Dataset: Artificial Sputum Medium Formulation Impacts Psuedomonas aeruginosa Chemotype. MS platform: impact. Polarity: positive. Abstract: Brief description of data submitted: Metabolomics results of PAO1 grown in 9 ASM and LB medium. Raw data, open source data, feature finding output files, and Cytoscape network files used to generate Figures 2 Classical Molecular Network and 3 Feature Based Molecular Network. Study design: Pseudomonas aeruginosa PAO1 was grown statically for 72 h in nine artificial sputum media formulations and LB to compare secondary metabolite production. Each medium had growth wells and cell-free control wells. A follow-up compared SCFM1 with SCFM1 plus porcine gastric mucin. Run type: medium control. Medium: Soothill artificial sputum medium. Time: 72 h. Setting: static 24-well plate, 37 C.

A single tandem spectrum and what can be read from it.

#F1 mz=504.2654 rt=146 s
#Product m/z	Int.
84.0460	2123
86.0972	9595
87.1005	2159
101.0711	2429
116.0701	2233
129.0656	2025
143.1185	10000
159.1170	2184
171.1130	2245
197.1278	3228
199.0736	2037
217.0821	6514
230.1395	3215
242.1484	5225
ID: Low-mass fragments fit 159.1170 C12H15+, 143.1185 C7H15N2O+, 116.0701 C5H10NO2+, 101.0711 C4H9N2O+, 86.0972 C5H12N+. Commonly read as 86.0972 (leucine or isoleucine immonium), though other structures fit.
